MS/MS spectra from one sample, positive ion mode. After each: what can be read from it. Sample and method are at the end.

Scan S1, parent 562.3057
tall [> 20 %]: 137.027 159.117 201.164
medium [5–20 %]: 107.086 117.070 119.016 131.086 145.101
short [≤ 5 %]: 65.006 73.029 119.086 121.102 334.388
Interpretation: Ion formula probably C27H48NO9S+. Observed at 5.3 min.
Peaks: 107.086 = C8H11+; 117.070 = C9H9+; 119.016 = C4H7O2S+; 119.086 = C9H11+; 121.102 = C9H13+; 131.086 = C10H11+; 137.027 = C4H9O3S+; 145.101 = C11H13+; 159.117 = C12H15+; 201.164 = C15H21+

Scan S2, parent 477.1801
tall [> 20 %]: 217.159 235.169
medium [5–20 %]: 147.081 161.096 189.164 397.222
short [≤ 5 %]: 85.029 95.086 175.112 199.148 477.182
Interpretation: Ion C21H33O10S+, likely [M+H]+ of C21H32O10S; structure open. Observed at 5.3 min.
Peaks: 147.081 = C10H11O+; 161.096 = C11H13O+; 175.112 = C12H15O+; 189.164 = C14H21+; 217.159 = C15H21O+; 235.169 = C15H23O2+; 397.222 = C21H33O7+; 477.182 = C21H33O10S+ precursor

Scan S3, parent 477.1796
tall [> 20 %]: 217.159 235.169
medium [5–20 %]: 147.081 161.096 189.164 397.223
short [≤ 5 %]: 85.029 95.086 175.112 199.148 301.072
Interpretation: Ion C21H33O10S+, likely [M+H]+ of C21H32O10S; structure open. Observed at 5.3 min.
Peaks: 147.081 = C10H11O+; 161.096 = C11H13O+; 189.164 = C14H21+; 217.159 = C15H21O+; 235.169 = C15H23O2+; 397.223 = C21H33O7+

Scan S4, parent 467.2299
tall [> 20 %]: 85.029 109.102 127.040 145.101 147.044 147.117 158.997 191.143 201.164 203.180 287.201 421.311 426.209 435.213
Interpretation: Ion formula probably C24H35O9+. This scan alone may not settle the call. Observed at 5.4 min.
Peaks: 85.029 = C4H5O2+; 109.102 = C8H13+; 127.040 = C6H7O3+; 145.101 = C11H13+; 147.044 = C9H7O2+; 147.117 = C11H15+; 191.143 = C13H19O+; 201.164 = C15H21+; 203.180 = C15H23+; 287.201 = C19H27O2+

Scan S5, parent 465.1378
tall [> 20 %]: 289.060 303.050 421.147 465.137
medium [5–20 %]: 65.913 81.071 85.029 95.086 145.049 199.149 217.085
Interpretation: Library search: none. No formula scored well. Losses from the precursor: CO2 to 421.147. Low-mass fragments fit 95.086 C7H11+, 85.029 C4H5O2+, 81.071 C6H9+. Observed at 5.4 min.

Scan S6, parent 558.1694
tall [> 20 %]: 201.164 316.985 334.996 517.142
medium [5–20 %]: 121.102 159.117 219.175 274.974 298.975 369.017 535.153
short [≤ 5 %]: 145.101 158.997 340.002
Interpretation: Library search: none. No formula scored well. Low-mass fragments fit 159.117 C12H15+, 121.102 C9H13+. Observed at 5.4 min.

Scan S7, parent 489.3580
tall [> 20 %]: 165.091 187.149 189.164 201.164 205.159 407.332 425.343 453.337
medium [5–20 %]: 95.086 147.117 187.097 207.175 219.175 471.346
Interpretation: Likely euscaphic acid, CC1CCC2(C(=O)O)CCC3(C)C(=CCC4C5(C)CC(O)C(O)C(C)(C)C5CCC43C)C2C1(C)O or a close isomer (C30H48O5, [M+H]+). Class: Prenol lipids. Observed at 5.4 min.
Possible structures for C30H48O5 [M+H]+ (probability): euscaphic acid, CC1CCC2(C(=O)O)CCC3(C)C(=CCC4C5(C)CC(O)C(O)C(C)(C)C5CCC43C)C2C1(C)O (0.23); arjunic acid, CC1(C)CCC2(C(=O)O)CCC3(C)C(=CCC4C5(C)CC(O)C(O)C(C)(C)C5CCC43C)C2C1O (0.07); CC(C(=O)O)C1(O)CCC2C3=CCC4C5(C)CC(O)C(O)C(C)(C)C5CCC4(C)C3(C)CCC21C (0.04); CC1(C)CCC2(C(=O)O)CCC3(C)C(=CCC4C5(C)CC(O)C(O)C(C)(C)C5CCC43C)C2(O)C1 (0.04); not listed (0.62)
Peaks: 95.086 = C7H11+; 147.117 = C11H15+; 165.091 = C10H13O2+; 187.097 = C9H15O4+; 187.149 = C14H19+; 189.164 = C14H21+; 201.164 = C15H21+; 205.159 = C14H21O+; 207.175 = C14H23O+; 219.175 = C15H23O+; 407.332 = C29H43O+; 425.343 = C29H45O2+; 453.337 = C30H45O3+

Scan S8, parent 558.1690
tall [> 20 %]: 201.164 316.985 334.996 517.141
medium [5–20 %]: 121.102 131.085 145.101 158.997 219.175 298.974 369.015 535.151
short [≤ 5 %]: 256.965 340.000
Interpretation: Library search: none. No formula scored well. Low-mass fragments fit 145.101 C11H13+, 131.085 C10H11+, 121.102 C9H13+. Observed at 5.4 min.

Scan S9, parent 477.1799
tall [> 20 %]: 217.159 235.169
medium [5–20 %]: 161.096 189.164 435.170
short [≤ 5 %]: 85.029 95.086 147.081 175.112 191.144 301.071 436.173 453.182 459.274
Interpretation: Ion C21H33O10S+, likely [M+H]+ of C21H32O10S; structure open. Observed at 5.4 min.
Peaks: 161.096 = C11H13O+; 189.164 = C14H21+; 191.144 = C13H19O+; 217.159 = C15H21O+; 235.169 = C15H23O2+; 435.170 = C19H31O9S+

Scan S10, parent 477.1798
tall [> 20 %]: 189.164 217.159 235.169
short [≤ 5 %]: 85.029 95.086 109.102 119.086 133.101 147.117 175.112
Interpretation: Ion formula probably C21H33O10S+. Observed at 5.5 min.
Peaks: 189.164 = C14H21+; 217.159 = C15H21O+; 235.169 = C15H23O2+

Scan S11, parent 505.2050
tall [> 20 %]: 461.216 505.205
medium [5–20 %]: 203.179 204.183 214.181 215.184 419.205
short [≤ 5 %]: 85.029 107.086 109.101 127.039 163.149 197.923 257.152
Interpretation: Ion formula probably C24H34NaO10+. Observed at 5.5 min.
Peaks: 85.029 = C4H5O2+; 107.086 = C8H11+; 109.101 = C8H13+; 127.039 = C6H7O3+; 163.149 = C12H19+; 203.179 = C15H23+; 257.152 = C15H22NaO2+; 419.205 = C21H32NaO7+; 461.216 = C23H34NaO8+; 505.205 = C24H34NaO10+ precursor

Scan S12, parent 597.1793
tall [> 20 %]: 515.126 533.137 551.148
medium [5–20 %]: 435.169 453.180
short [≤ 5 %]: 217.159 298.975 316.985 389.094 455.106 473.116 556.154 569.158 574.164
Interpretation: Ion formula probably C25H34NaO15+. This scan alone may not settle the call. Some main peaks are unassigned, so the spectrum may be mixed. Observed at 5.5 min.

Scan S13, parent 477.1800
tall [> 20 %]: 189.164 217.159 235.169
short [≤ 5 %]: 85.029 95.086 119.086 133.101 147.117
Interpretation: Ion formula probably C21H33O10S+. Observed at 5.5 min.
Peaks: 189.164 = C14H21+; 217.159 = C15H21O+; 235.169 = C15H23O2+

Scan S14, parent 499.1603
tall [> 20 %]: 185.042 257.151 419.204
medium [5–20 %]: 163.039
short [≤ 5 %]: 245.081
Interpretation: Ion formula probably C21H32NaO10S+. Observed at 5.5 min.
Peaks: 163.039 = C9H7O3+; 245.081 = C14H13O4+; 257.151 = C15H22NaO2+; 419.204 = C21H32NaO7+

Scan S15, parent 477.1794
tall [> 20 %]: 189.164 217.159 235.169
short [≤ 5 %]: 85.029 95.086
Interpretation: Ion formula probably C21H33O10S+. Observed at 5.5 min.
Peaks: 189.164 = C14H21+; 217.159 = C15H21O+; 235.169 = C15H23O2+

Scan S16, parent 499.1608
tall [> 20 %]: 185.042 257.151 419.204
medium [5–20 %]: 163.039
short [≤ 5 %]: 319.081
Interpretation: Ion formula probably C21H32NaO10S+. Observed at 5.5 min.
Peaks: 163.039 = C9H7O3+; 257.151 = C15H22NaO2+; 419.204 = C21H32NaO7+

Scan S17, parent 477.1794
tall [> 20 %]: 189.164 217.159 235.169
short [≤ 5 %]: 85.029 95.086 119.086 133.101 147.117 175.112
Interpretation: Ion formula probably C21H33O10S+. Observed at 5.5 min.
Peaks: 189.164 = C14H21+; 217.159 = C15H21O+; 235.169 = C15H23O2+

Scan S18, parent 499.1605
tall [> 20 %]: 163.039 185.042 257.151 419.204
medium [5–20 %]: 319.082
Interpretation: Ion formula probably C21H32NaO10S+. Observed at 5.5 min.
Peaks: 163.039 = C9H7O3+; 257.151 = C15H22NaO2+; 319.082 = C11H20NaO7S+; 419.204 = C21H32NaO7+

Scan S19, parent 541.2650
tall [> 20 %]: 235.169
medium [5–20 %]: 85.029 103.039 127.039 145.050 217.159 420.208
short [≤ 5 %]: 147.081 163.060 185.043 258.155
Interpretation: Ion C27H41O11+, likely [M+H]+ of C27H40O11; structure open. Class: Saccharolipids. Observed at 5.6 min.
Peaks: 85.029 = C4H5O2+; 103.039 = C4H7O3+; 127.039 = C6H7O3+; 145.050 = C6H9O4+; 217.159 = C15H21O+; 235.169 = C15H23O2+

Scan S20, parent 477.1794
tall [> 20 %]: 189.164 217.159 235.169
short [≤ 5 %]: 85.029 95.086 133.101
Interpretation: Ion formula probably C21H33O10S+. Observed at 5.6 min.
Peaks: 189.164 = C14H21+; 217.159 = C15H21O+; 235.169 = C15H23O2+

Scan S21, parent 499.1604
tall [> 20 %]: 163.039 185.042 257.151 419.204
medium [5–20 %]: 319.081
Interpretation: Ion formula probably C21H32NaO10S+. Observed at 5.6 min.
Peaks: 163.039 = C9H7O3+; 257.151 = C15H22NaO2+; 419.204 = C21H32NaO7+

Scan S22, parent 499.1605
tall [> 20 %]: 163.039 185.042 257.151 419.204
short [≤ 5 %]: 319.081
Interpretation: Ion formula probably C21H32NaO10S+. Observed at 5.6 min.
Peaks: 163.039 = C9H7O3+; 257.151 = C15H22NaO2+; 419.204 = C21H32NaO7+

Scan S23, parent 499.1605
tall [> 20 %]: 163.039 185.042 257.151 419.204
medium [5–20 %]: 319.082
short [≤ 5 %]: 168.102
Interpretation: Ion formula probably C21H32NaO10S+. Observed at 5.6 min.
Peaks: 163.039 = C9H7O3+; 257.151 = C15H22NaO2+; 319.082 = C11H20NaO7S+; 419.204 = C21H32NaO7+

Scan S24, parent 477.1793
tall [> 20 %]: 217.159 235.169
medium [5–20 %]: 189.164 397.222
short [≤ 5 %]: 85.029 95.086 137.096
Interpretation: Ion C21H33O10S+, likely [M+H]+ of C21H32O10S; structure open. Observed at 5.6 min.
Peaks: 189.164 = C14H21+; 217.159 = C15H21O+; 235.169 = C15H23O2+; 397.222 = C21H33O7+

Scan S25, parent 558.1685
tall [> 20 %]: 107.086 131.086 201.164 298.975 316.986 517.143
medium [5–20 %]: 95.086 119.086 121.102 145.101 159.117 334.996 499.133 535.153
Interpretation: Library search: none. Candidate ion formulas, none certain: C20H32NO17+ 0.50. Under C20H32NO17+: fragments: 517.143 C18H29O17+, 201.164 C15H21+, 159.117 C12H15+, 145.101 C11H13+, 131.086 C10H11+, 121.102 C9H13+, 119.086 C9H11+, 107.086 C8H11+, 95.086 C7H11+. Observed at 5.6 min.

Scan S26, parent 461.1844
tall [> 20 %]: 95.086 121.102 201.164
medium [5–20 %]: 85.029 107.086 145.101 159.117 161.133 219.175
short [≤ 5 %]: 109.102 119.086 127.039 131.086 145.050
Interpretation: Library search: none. Candidate ion formulas, none certain: C21H33O9S+ 0.20. Low-mass fragments fit 161.133 C12H17+, 159.117 C12H15+, 145.101 C11H13+, 121.102 C9H13+, 107.086 C8H11+, 95.086 C7H11+, 85.029 C4H5O2+. Observed at 5.6 min.

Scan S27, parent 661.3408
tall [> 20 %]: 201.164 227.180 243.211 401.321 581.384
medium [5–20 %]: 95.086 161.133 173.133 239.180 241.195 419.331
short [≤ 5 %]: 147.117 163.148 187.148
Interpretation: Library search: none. No formula scored well. Losses from the precursor: SO3 to 581.384. Low-mass fragments fit 173.133 C13H17+, 161.133 C12H17+, 95.086 C7H11+. Observed at 5.6 min.

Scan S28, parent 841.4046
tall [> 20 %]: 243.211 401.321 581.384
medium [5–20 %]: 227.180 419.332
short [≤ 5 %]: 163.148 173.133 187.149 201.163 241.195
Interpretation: Ion formula probably C46H57N4O11+. This scan alone may not settle the call. Observed at 5.6 min.

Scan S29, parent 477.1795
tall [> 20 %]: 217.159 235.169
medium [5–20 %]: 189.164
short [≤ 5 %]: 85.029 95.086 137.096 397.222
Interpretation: Ion C21H33O10S+, likely [M+H]+ of C21H32O10S; structure open. Observed at 5.6 min.
Peaks: 189.164 = C14H21+; 217.159 = C15H21O+; 235.169 = C15H23O2+

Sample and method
Species: Petasites hybridus
Acquired on: Orbitrap Fusion
Study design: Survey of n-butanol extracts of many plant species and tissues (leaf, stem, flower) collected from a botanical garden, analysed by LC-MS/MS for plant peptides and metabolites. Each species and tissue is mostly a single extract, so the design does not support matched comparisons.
Setting: botanical garden, adult live plants
Material: leaf
Data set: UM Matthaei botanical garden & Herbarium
